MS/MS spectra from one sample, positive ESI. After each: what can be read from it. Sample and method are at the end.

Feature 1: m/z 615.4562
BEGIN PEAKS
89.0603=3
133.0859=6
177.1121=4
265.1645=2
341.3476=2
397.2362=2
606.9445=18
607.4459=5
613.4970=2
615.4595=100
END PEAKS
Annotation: Fragments with one fitting formula: 133.0859 C6H13O3+, 89.0603 C4H9O2+. Eluted at 3.5 min.

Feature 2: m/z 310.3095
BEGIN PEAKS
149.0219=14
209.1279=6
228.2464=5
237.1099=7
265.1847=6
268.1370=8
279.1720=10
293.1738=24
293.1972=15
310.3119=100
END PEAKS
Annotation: Tentative composition C20H40NO+. A better scan would help confirm this. Eluted at 3.6 min.

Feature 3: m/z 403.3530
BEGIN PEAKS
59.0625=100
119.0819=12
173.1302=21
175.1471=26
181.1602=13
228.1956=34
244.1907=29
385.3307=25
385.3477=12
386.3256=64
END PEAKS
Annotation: Ion formula C22H47N2O4+; adduct and structure open. Another ion of the same compound would help confirm this. Eluted at 3.2 min.

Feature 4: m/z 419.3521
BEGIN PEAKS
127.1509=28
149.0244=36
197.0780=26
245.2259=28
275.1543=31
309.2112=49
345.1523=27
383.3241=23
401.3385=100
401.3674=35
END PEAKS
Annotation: Tentative composition C27H47O3+. Eluted at 3.2 min.

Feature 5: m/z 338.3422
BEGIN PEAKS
59.0626=10
60.0640=2
60.0824=3
83.0859=1 (C6H11+)
97.1020=2 (C7H13+)
135.1158=1
256.2633=6 (C16H34NO+)
303.3056=7 (C22H39+)
321.3148=10 (C22H41O+)
338.3417=100 (C22H44NO+ (precursor))
END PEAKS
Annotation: Ion formula C22H44NO+; adduct and structure open. Likely class: Fatty Acyls. Estimated probability 0.99. Eluted at 3.9 min.

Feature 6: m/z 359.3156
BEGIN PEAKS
57.0730=8
71.0882=6
95.0858=6 (C7H11+)
267.2660=32
298.9471=6
301.1452=17
341.3049=100 (C21H41O3+)
341.3600=13
342.0956=36
359.3154=43 (C21H43O4+ (precursor))
END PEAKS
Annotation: Likely the lipid MG 18:0 (C21H42O4, [M+H]+). A better scan would help confirm this. Estimated probability 0.70. Eluted at 3.7 min.

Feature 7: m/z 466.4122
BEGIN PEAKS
89.0602=5
133.0839=7
177.1124=3
239.1483=8 (C10H23O6+)
294.3171=8
299.2909=3
312.3290=3
448.3133=3
449.3837=100 (C25H53O6+)
466.4096=86 (C25H56NO6+ (precursor))
END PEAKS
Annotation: [M+NH4]+ of C25H52O6; a weak lead is CCCCCCCCCCCCCCCOCCOCCOCCOCCOCCO or something close to it. Likely class: Organooxygen compounds. Estimated probability 0.58. Eluted at 3.1 min.
Possible structures for C25H52O6 [M+NH4]+ (probability): CCCCCCCCCCCCCCCOCCOCCOCCOCCOCCO 58%; something else 42%

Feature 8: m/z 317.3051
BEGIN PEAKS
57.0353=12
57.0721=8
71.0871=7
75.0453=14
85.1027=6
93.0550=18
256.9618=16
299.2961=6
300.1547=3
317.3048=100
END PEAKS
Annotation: Likely the lipid MG O-16:0 (C19H40O3, [M+H]+). Eluted at 3.3 min.

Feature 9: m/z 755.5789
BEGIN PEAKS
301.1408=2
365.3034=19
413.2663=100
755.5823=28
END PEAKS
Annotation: Formula candidates: C42H79N2O9+ 0.40. Eluted at 3.5 min.

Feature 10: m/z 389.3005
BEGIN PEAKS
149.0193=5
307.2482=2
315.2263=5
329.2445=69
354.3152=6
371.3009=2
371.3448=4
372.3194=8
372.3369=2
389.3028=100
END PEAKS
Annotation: Formula candidates: C20H41N2O5+ 0.25. Eluted at 3.1 min.

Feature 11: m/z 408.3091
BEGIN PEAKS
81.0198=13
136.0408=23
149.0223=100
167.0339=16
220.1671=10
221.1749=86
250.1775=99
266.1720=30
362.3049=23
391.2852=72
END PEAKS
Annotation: Precursor loses CH2O2 to 362.3049. Eluted at 3.2 min.

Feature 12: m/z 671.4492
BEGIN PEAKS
301.1398=12 (C16H22NaO4+)
393.2983=100
671.4560=32 (C38H64NaO8+ (precursor))
END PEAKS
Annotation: Tentative composition C38H64NaO8+. A better scan would help confirm this. Estimated probability 0.84. Eluted at 3.4 min.

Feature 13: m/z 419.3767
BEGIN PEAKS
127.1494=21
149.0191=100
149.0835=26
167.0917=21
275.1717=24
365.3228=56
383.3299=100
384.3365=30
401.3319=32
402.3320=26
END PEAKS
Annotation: Unassigned. Eluted at 3.9 min.

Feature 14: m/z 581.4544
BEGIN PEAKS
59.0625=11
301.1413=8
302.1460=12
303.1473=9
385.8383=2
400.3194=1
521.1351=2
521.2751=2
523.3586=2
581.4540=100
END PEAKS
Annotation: Tentative composition C36H62NaO4+. Another ion of the same compound would help confirm this. Eluted at 3.6 min.

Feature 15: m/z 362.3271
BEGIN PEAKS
57.0727=4
71.0876=4
85.1023=2
95.0862=4 (C7H11+)
109.1012=3
253.2523=26 (C17H33O+)
271.2625=7 (C17H35O2+)
327.2896=100 (C20H39O3+)
345.3000=53 (C20H41O4+)
362.3274=16 (C20H44NO4+ (precursor))
END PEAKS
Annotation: Likely the lipid MG 17:0 (C20H40O4, [M+NH4]+). Estimated probability 0.83. Eluted at 3.1 min.

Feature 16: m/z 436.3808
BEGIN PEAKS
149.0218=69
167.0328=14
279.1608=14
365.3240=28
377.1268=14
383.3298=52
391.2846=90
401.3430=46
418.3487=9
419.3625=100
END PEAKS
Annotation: C27H50NO3+; most likely C27H46O3 as [M+NH4]+. No structure assigned. Eluted at 3.6 min.

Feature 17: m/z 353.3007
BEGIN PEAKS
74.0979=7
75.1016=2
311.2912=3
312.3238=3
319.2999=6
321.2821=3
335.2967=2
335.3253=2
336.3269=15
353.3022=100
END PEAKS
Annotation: Precursor loses C2H2O to 311.2912. Eluted at 3.8 min.

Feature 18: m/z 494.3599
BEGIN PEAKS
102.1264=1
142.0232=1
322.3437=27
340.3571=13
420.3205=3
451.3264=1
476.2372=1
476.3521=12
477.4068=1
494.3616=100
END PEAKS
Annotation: Ion formula C25H53NO6P+; adduct and structure open. A better scan would help confirm this. Eluted at 3.8 min.

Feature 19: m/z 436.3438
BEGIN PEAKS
149.0232=45 (C8H5O3+)
167.0339=8 (C8H7O4+)
279.1599=6 (C16H23O4+)
377.1231=6
383.3296=5
391.2847=58 (C24H39O4+)
401.3414=16
419.3095=9
419.3777=5
436.3416=100 (C26H46NO4+ (precursor))
END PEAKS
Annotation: C26H46NO4+; most likely C26H42O4 as [M+NH4]+. No structure assigned. Likely class: Benzene and substituted derivatives. A better scan would help confirm this. Estimated probability 0.82. Eluted at 3.4 min.

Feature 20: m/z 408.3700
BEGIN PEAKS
131.0704=4
149.0234=9
149.0804=5 (C6H13O4+)
221.1749=10 (C11H25O4+)
250.1771=12
266.1726=5
362.3042=4
391.2841=5
391.3427=100 (C22H47O5+)
408.3677=20 (C22H50NO5+ (precursor))
END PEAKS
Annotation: Tentative composition C22H50NO5+. Estimated probability 0.66. Eluted at 3.0 min.
Possible structures for C22H46O5 [M+NH4]+ (probability): 2-[2-[2-(2-tetradecoxyethoxy)ethoxy]ethoxy]ethanol, CCCCCCCCCCCCCCOCCOCCOCCOCCO 21%; CC(C)CCCC(C)CCCC(C)CCCOCC(O)COCC(O)CO 14%; 3-(3-hexadecoxy-2-hydroxypropoxy)propane-1,2-diol, CCCCCCCCCCCCCCCCOCC(O)COCC(O)CO 3%; something else 62%

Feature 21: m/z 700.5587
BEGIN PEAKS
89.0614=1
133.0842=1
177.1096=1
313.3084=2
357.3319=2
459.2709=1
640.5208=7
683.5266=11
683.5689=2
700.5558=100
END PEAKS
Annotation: Tentative composition C36H78NO11+. A better scan would help confirm this. Eluted at 3.2 min.

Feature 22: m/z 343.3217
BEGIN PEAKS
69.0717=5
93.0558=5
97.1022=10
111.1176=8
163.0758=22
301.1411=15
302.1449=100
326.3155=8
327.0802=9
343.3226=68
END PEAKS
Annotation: Ion formula C21H43O3+; adduct and structure open. A better scan would help confirm this. Eluted at 3.4 min.

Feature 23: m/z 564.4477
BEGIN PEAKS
309.2780=100 (C20H37O2+)
392.2930=3
547.4184=26 (C30H59O8+)
564.4435=95 (C30H62NO8+ (precursor))
END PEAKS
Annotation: [M+NH4]+ of C30H58O8; a weak lead is CCCCCCCCC=CCCCCCCCC(=O)OCCOCCOCCOCCOCCOCCO or something close to it. Likely class: Fatty Acyls. Estimated probability 0.63. Eluted at 3.0 min.
Possible structures for C30H58O8 [M+NH4]+ (probability): CCCCCCCCC=CCCCCCCCC(=O)OCCOCCOCCOCCOCCOCCO 63%; something else 37%

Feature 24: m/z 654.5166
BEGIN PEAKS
89.0633=1
149.0217=4
205.0857=2 (C12H13O3+)
279.1598=9 (C16H23O4+)
311.2947=45 (C20H39O2+)
594.3715=1
601.5166=1
619.4471=1
637.4931=13
654.5167=100 (C34H72NO10+ (precursor))
END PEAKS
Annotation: [M+NH4]+ of C34H68O10; a weak lead is CCCCCCCCCCCCCCCCCC(=O)OCCOCCOCCOCCOCCOCCOCCOCCO or something close to it. Likely class: Fatty Acyls. A better scan would help confirm this. Estimated probability 0.62. Eluted at 3.6 min.
Possible structures for C34H68O10 [M+NH4]+ (probability): CCCCCCCCCCCCCCCCCC(=O)OCCOCCOCCOCCOCCOCCOCCOCCO 62%; CC(C)CCCCCCCCCCCCCCC(=O)OCCOCCOCCOCCOCCOCCOCCOCCO 4%; something else 34%

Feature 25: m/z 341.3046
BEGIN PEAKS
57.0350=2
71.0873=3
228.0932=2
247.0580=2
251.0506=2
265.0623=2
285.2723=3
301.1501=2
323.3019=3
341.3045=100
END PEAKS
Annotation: Ion formula C21H41O3+; adduct and structure open. Eluted at 3.6 min.

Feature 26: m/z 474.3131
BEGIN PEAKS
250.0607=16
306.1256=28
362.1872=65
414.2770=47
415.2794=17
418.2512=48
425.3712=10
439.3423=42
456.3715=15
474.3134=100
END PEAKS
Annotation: Precursor loses C4H8 to 418.2512. Eluted at 3.4 min.

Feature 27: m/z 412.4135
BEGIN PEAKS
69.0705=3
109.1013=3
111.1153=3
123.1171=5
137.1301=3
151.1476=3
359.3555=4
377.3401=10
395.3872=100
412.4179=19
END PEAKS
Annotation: Precursor loses NH3 to 395.3872. Formula candidates: C26H54NO2+ 0.77. Top candidate: [M+H]+ of C26H53NO2. Assuming C26H54NO2+: fragment formulas: 395.3872 C26H51O2+, 123.1171 C9H15+. Eluted at 3.7 min.

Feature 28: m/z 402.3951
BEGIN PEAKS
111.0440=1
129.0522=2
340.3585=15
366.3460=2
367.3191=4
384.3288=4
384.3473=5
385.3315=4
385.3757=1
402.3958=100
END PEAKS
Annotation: Ion formula C24H52NO3+; adduct and structure open. A better scan would help confirm this. Eluted at 3.4 min.

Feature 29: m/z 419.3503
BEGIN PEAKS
149.0216=11
157.1000=3
171.1181=3
293.1807=4
365.3233=21
383.3296=33 (C27H43O+)
384.3066=5
384.3304=4
401.3434=31 (C27H45O2+)
419.3506=100 (C27H47O3+ (precursor))
END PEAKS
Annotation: Tentative composition C27H47O3+. A better scan would help confirm this. Estimated probability 0.89. Eluted at 3.6 min.
Possible structures for C27H46O3 [M+H]+ (probability): Secosterol-B, CC(C)CCCC(C)C1CCC2C3C(CCC12C)C1(C)CCC(O)CC1(O)C3C=O 12%; cholestan-6-oxo-3,5-diol (LMST01010126), CC(C)CCCC(C)C1CCC2C3CC(=O)C4(O)CC(O)CCC4(C)C3CCC12C 9%; CC(C)CCCC(C)C1CCC2C3=CC(O)C4(O)CC(O)CCC4(C)C3CCC21C 3%; something else 76%

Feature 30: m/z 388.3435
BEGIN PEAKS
71.0867=3
83.0498=3
101.0598=12 (C5H9O2+)
111.0438=17 (C6H7O2+)
129.0546=57 (C6H9O3+)
147.0648=17 (C6H11O4+)
241.1788=19
259.1906=25 (C14H27O4+)
371.3166=100 (C22H43O4+)
388.3438=16 (C22H46NO4+ (precursor))
END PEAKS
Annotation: Likely Di(2-ethylhexyl) adipate, CCCCC(CC)COC(=O)CCCCC(=O)OCC(CC)CCCC (C22H42O4, [M+NH4]+). Likely class: Fatty Acyls. Estimated probability 0.85. Eluted at 3.4 min.
Possible structures for C22H42O4 [M+NH4]+ (probability): Di(2-ethylhexyl) adipate, CCCCC(CC)COC(=O)CCCCC(=O)OCC(CC)CCCC 85%; Dioctyl adipate, CCCCCCCCOC(=O)CCCCC(=O)OCCCCCCCC 7%; something else 8%

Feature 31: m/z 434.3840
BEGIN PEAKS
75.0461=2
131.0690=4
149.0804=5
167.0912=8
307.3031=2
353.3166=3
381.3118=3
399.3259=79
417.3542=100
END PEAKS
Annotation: Tentative composition C24H52NO5+. Another ion of the same compound would help confirm this. Eluted at 3.2 min.

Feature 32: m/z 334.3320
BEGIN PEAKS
57.0351=5
57.0726=4
71.0855=2
75.0450=7 (C3H7O2+)
85.1002=3
93.0536=11 (C3H9O3+)
299.2900=3
317.3045=100 (C19H41O3+)
334.3272=22
END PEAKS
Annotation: Tentative composition C19H44NO3+. Another ion of the same compound would help confirm this. Estimated probability 0.84. Eluted at 3.4 min.

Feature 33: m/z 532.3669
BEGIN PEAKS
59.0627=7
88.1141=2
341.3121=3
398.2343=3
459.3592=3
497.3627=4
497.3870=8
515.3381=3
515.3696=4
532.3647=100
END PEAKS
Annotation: Precursor loses NH3 to 515.3381. Eluted at 3.0 min.

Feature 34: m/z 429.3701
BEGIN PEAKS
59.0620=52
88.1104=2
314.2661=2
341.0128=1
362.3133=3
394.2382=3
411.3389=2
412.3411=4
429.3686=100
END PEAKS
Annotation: Tentative composition C24H49N2O4+. Another ion of the same compound would help confirm this. Eluted at 3.4 min.

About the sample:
Source: Mus musculus
Study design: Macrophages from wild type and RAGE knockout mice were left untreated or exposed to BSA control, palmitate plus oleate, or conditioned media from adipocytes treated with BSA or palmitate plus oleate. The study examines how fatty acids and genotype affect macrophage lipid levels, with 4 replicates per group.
Method: QTOF positive mode
Treatment: adipocyte conditioned medium, palmitate + oleate
Material: macrophages
Genotype: RAGE knockout
Data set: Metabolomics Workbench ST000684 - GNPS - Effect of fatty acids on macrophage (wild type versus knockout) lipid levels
Keywords: Metabolomics Workbench, ST000684, MS analysis
